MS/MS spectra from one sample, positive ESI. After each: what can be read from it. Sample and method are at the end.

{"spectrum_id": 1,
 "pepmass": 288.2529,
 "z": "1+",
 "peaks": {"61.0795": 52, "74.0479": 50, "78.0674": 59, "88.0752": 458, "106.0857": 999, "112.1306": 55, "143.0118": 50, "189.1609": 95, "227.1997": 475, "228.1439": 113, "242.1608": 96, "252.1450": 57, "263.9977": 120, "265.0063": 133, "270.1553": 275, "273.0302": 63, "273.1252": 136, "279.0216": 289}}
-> Tentatively Lauryl diethanolamide, CCCCCCCCCCCC(=O)N(CCO)CCO or a related isomer (C16H33NO3, [M+H]+). Class: Fatty Acyls. (p = 0.56). Observed at 8.7 min.
Candidates for C16H33NO3 [M+H]+, with the chance of each: Lauryl diethanolamide, CCCCCCCCCCCC(=O)N(CCO)CCO 56% | something else 44%
Peaks: 88.0752 C4H10NO+ | 106.0857 C4H12NO2+ | 227.1997 C14H27O2+ (C2H7NO lost)

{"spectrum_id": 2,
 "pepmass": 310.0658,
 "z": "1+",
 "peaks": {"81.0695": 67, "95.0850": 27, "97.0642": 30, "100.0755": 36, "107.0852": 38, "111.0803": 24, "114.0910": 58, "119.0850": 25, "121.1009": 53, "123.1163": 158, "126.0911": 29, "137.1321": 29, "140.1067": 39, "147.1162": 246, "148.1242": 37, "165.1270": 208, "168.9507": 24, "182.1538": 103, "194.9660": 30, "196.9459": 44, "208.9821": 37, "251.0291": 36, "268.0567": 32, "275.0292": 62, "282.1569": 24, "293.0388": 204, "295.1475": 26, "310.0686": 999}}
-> Losses from the precursor: NH3 to 293.0388, H2O + NH3 to 275.0292. Formula candidates: C15H17ClNO2S+ (score 0.75, explains 90%); C14H17NO3PS+ (score 0.21, explains 81%). If C15H17ClNO2S+: main product ions: 293.0388 C15H14ClO2S+, 275.0292 C15H12ClOS+, 251.0291 C13H12ClOS+, 208.9821 C10H6ClOS+, 194.9660 C9H4ClOS+, 147.1162 C11H15+, 140.1067 C8H14NO+, 126.0911 C7H12NO+, 123.1163 C9H15+, 121.1009 C9H13+, 119.0850 C9H11+, 114.0910 C6H12NO+, 111.0803 C7H11O+, 107.0852 C8H11+, 100.0755 C5H10NO+, 97.0642 C6H9O+, 95.0850 C7H11+, 81.0695 C6H9+. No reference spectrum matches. Observed at 8.7 min.

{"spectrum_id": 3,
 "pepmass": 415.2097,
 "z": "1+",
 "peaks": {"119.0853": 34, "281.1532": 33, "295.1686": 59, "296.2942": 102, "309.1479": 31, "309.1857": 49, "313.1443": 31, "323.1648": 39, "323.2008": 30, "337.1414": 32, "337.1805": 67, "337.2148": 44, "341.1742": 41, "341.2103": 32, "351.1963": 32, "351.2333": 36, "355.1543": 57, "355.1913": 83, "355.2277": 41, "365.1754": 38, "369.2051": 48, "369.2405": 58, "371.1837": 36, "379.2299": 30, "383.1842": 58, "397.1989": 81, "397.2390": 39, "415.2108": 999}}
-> Tentative composition C24H31O6+. (p = 0.69). Observed at 8.7 min.
Candidates for C24H30O6 [M+H]+, with the chance of each: Eplerenone, COC(=O)C1CC2=CC(=O)CCC2(C)C23OC2CC2(C)C(CCC24CCC(=O)O4)C13 25% | something else 75%
Peaks: 119.0853 C9H11+ | 281.1532 C19H21O2+ | 295.1686 C20H23O2+ | 309.1479 C20H21O3+ | 337.1414 C21H21O4+ (C3H10O2 lost) | 337.2148 C23H29O2+ (CH2O4 lost) | 341.1742 C21H25O4+ (C3H6O2 lost) | 341.2103 C22H29O3+ (C2H2O3 lost) | 369.2051 C23H29O4+ (CH2O2 lost) | 371.1837 C22H27O5+ (C2H4O lost) | 383.1842 C23H27O5+ (CH4O lost) | 397.1989 C24H29O5+ (H2O lost) | 415.2108 precursor

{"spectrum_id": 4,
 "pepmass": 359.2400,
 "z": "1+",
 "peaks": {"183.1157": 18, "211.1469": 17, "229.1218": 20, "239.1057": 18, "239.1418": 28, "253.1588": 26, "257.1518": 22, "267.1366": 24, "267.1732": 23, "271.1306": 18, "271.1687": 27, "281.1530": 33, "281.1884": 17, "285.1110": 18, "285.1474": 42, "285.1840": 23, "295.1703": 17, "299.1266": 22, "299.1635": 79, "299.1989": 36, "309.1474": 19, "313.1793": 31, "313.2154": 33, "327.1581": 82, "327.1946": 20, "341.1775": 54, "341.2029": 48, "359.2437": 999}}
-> No formula scored well. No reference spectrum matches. Observed at 8.9 min.

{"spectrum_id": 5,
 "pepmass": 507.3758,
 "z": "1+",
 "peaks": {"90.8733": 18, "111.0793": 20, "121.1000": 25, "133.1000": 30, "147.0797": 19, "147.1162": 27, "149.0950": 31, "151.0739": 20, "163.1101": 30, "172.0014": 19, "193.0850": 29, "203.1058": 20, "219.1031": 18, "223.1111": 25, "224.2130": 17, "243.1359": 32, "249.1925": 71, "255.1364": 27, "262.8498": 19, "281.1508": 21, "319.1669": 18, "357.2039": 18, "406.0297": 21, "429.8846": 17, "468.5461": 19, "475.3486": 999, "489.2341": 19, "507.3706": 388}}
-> Likely formula C27H52N2O5 ([M+Na]+, ion C27H52N2NaO5+). (p = 0.77). Observed at 8.9 min.
Peaks: 249.1925 C13H26N2NaO+ | 475.3486 C26H48N2NaO4+ (CH4O lost) | 507.3706 precursor

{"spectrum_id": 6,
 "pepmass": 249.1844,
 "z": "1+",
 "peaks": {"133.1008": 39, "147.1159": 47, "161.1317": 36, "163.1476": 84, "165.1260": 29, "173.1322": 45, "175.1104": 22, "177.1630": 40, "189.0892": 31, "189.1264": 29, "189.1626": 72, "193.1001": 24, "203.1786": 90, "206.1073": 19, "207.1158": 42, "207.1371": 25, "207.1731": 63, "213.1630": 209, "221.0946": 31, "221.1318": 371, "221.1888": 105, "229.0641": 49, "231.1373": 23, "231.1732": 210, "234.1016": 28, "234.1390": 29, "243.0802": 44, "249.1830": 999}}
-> The ion is C16H25O2+. (p = 0.99). Observed at 8.9 min.
Peaks: 133.1008 C10H13+ | 147.1159 C11H15+ | 161.1317 C12H17+ (C4H8O2 lost) | 163.1476 C12H19+ (C4H6O2 lost) | 165.1260 C11H17O+ (C5H8O lost) | 173.1322 C13H17+ (C3H8O2 lost) | 175.1104 C12H15O+ (C4H10O lost) | 177.1630 C13H21+ (C3H4O2 lost) | 189.1264 C13H17O+ (C3H8O lost) | 189.1626 C14H21+ (C2H4O2 lost) | 203.1786 C15H23+ (CH2O2 lost) | 207.1371 C13H19O2+ (C3H6 lost) | 207.1731 C14H23O+ (C2H2O lost) | 213.1630 C16H21+ (2 H2O lost) | 221.1888 C15H25O+ (CO lost) | 231.1732 C16H23O+ (H2O lost) | 249.1830 precursor

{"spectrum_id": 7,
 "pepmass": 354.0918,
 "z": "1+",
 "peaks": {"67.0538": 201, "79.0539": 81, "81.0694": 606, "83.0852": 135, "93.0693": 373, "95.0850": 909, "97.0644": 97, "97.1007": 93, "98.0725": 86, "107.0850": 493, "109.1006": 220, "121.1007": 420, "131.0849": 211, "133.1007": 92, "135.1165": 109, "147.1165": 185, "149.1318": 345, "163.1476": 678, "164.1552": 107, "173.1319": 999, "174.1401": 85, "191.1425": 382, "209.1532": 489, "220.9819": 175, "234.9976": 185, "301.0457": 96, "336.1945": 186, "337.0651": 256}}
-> Losses from the precursor: NH3 to 337.0651. Low-mass fragments fit 149.1318 C11H17+, 147.1165 C11H15+, 135.1165 C10H15+, 133.1007 C10H13+, 131.0849 C10H11+, 121.1007 C9H13+, 109.1006 C8H13+, 107.0850 C8H11+, 97.1007 C7H13+, 97.0644 C6H9O+, 95.0850 C7H11+, 93.0693 C7H9+, 83.0852 C6H11+, 81.0694 C6H9+, 79.0539 C6H7+, 67.0538 C5H7+. Formula candidates: C17H21ClNO3S+ (score 0.33, explains 96%). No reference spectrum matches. Observed at 8.9 min.

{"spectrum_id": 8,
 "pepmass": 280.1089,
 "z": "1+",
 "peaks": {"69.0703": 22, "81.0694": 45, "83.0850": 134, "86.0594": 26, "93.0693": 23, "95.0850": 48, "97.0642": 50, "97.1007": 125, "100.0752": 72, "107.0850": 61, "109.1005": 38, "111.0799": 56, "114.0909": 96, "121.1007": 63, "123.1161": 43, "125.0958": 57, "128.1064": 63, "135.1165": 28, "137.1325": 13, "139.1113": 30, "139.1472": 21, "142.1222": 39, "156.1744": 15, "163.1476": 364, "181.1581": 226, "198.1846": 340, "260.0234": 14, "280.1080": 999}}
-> Low-mass fragments fit 163.1476 C12H19+, 142.1222 C8H16NO+, 139.1113 C9H15O+, 135.1165 C10H15+, 128.1064 C7H14NO+, 125.0958 C8H13O+, 123.1161 C9H15+, 121.1007 C9H13+, 114.0909 C6H12NO+, 111.0799 C7H11O+, 109.1005 C8H13+, 107.0850 C8H11+, 100.0752 C5H10NO+, 97.1007 C7H13+, 97.0642 C6H9O+, 95.0850 C7H11+, 93.0693 C7H9+, 86.0594 C4H8NO+, 83.0850 C6H11+, 81.0694 C6H9+. No formula scored well. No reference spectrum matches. Observed at 9.0 min.

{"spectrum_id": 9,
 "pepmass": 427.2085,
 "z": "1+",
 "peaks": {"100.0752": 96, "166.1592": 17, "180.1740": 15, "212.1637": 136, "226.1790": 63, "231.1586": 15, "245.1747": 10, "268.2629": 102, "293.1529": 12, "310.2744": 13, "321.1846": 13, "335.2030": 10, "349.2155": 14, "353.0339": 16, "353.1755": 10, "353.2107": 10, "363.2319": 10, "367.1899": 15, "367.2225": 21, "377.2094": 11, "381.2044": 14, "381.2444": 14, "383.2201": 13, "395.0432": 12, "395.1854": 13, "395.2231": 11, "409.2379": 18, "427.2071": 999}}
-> Low-mass fragments fit 100.0752 C5H10NO+. No formula scored well. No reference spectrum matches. Observed at 9.1 min.

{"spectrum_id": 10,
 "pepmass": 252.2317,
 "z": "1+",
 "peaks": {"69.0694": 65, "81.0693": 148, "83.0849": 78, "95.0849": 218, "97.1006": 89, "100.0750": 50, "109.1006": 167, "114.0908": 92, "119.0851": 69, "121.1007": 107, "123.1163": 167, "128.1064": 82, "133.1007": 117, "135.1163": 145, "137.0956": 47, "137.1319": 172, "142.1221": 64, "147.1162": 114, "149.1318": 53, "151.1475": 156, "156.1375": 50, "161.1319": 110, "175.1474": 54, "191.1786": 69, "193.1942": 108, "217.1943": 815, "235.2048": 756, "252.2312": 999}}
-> Likely formula C16H29NO ([M+H]+, ion C16H30NO+). Class: Fatty Acyls. (p = 0.85). Observed at 9.2 min.
Peaks: 69.0694 C5H9+ | 81.0693 C6H9+ | 83.0849 C6H11+ | 95.0849 C7H11+ | 97.1006 C7H13+ | 100.0750 C5H10NO+ | 109.1006 C8H13+ | 114.0908 C6H12NO+ | 119.0851 C9H11+ | 121.1007 C9H13+ | 123.1163 C9H15+ | 128.1064 C7H14NO+ | 133.1007 C10H13+ | 135.1163 C10H15+ | 137.0956 C9H13O+ | 137.1319 C10H17+ | 142.1221 C8H16NO+ | 149.1318 C11H17+ | 151.1475 C11H19+ | 156.1375 C9H18NO+ (C7H12 lost) | 175.1474 C13H19+ (C3H11NO lost) | 191.1786 C14H23+ (C2H7NO lost) | 193.1942 C14H25+ (C2H5NO lost) | 217.1943 C16H25+ (H2O + NH3 lost) | 235.2048 C16H27O+ (NH3 lost) | 252.2312 precursor

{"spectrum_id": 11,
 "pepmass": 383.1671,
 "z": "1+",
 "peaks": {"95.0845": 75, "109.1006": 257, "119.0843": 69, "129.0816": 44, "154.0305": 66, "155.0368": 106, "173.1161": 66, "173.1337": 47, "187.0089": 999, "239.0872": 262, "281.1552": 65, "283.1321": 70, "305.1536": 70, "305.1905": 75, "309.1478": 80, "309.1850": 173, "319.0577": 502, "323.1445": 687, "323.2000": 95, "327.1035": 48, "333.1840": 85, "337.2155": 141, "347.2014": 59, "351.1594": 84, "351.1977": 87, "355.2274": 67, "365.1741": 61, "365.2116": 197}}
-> Losses from the precursor: C2H4O2 to 323.1445. Low-mass fragments fit 109.1006 C8H13+, 95.0845 C7H11+. No formula scored well. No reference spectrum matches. Observed at 9.4 min.

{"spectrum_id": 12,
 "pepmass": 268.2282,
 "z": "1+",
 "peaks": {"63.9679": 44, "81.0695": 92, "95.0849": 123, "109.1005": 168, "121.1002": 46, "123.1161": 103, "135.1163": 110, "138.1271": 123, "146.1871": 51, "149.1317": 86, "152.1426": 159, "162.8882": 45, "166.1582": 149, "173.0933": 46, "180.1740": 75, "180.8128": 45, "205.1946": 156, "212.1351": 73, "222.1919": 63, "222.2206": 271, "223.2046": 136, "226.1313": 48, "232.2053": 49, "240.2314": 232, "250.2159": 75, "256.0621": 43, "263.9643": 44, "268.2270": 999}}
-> Low-mass fragments fit 166.1582 C11H20N+, 152.1426 C10H18N+, 149.1317 C11H17+, 138.1271 C9H16N+, 135.1163 C10H15+, 123.1161 C9H15+, 109.1005 C8H13+, 95.0849 C7H11+, 81.0695 C6H9+. No formula scored well. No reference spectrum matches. Observed at 9.4 min.

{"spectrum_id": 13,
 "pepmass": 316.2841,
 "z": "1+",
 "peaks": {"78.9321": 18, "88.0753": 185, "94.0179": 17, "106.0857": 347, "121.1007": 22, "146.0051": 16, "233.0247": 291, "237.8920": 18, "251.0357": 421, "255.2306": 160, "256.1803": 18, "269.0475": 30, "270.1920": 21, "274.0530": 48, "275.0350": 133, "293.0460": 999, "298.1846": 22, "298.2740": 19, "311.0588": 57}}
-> The ion is C18H38NO3+. Observed at 9.5 min.

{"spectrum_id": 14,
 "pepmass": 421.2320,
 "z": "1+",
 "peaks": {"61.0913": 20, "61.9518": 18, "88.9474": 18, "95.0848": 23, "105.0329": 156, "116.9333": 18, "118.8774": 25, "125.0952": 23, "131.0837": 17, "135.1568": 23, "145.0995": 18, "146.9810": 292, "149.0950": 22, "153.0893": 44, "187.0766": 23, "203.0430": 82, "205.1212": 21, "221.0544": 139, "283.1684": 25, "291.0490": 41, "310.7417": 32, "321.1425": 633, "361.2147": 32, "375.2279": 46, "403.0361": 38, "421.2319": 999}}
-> Tentatively Tri(butoxyethyl)phosphate, CCCCOCCOP(=O)(OCCOCCCC)OCCOCCCC (C18H39O7P, [M+Na]+). Class: Organic phosphoric acids and derivatives. (p = 0.58). Observed at 9.6 min.
Candidates for C18H39O7P [M+Na]+, with the chance of each: Tri(butoxyethyl)phosphate, CCCCOCCOP(=O)(OCCOCCCC)OCCOCCCC 66% | something else 34%
Peaks: 105.0329 C7H5O+ | 146.9810 C2H5NaO4P+ | 203.0430 C6H13NaO4P+ | 221.0544 C6H15NaO5P+ | 321.1425 C12H27NaO6P+ | 421.2319 precursor

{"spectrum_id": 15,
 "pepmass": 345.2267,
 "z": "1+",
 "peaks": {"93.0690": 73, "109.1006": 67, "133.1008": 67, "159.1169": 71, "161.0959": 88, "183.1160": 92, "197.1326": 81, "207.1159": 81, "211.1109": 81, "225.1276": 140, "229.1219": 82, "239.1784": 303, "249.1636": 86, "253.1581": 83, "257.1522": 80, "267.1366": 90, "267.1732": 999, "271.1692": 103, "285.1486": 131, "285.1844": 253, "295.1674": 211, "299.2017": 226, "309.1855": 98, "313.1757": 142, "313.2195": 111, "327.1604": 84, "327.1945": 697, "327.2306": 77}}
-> Probably not a sample metabolite as such: calcium adduct ion, CaC13H36N3O3Na+. (p = 0.51). Observed at 9.7 min.

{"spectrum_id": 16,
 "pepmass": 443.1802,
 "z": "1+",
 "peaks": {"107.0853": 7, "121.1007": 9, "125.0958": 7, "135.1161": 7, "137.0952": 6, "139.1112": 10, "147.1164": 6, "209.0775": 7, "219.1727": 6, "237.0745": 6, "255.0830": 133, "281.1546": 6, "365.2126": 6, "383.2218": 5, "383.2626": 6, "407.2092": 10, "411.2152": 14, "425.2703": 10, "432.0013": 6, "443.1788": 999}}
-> Low-mass fragments fit 139.1112 C9H15O+, 135.1161 C10H15+, 125.0958 C8H13O+, 121.1007 C9H13+, 107.0853 C8H11+. No formula scored well. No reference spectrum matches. Observed at 9.7 min.

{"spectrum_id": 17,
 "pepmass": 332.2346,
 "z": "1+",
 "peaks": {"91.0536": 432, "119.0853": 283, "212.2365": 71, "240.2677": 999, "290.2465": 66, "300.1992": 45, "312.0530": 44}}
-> Low-mass fragments fit 119.0853 C9H11+, 91.0536 C7H7+. No formula scored well. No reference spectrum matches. Observed at 9.7 min.

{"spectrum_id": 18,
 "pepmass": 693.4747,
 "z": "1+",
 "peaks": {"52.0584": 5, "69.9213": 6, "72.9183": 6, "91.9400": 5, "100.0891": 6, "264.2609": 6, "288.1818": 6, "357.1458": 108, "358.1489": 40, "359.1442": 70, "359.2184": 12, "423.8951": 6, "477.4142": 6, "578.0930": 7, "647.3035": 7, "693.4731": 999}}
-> Tentative composition C34H70NaO12+. Another ion of the same compound would help confirm this. Observed at 10.1 min.

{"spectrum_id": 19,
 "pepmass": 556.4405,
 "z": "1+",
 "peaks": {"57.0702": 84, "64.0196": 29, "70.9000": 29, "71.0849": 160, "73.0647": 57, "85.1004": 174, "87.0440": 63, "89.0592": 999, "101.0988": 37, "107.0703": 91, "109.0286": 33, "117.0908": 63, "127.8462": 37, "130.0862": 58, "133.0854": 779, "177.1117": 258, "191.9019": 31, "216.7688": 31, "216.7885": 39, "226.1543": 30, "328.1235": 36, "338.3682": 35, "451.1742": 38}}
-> Likely Octaethylene glycol monododecyl ether, CCCCCCCCCCCCOCCOCCOCCOCCOCCOCCOCCOCCO or a close isomer (C28H58O9, [M+NH4]+). Class: Organooxygen compounds. (p = 0.73). Observed at 10.2 min.
Candidates for C28H58O9 [M+NH4]+, with the chance of each: Octaethylene glycol monododecyl ether, CCCCCCCCCCCCOCCOCCOCCOCCOCCOCCOCCOCCO 73% | something else 27%
Peaks: 57.0702 C4H9+ | 71.0849 C5H11+ | 73.0647 C4H9O+ | 85.1004 C6H13+ | 87.0440 C4H7O2+ | 89.0592 C4H9O2+ | 107.0703 C4H11O3+ | 117.0908 C6H13O2+ | 133.0854 C6H13O3+ | 177.1117 C8H17O4+

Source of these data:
Source given for the study: environmental samples
MS platform: Q Exactive
This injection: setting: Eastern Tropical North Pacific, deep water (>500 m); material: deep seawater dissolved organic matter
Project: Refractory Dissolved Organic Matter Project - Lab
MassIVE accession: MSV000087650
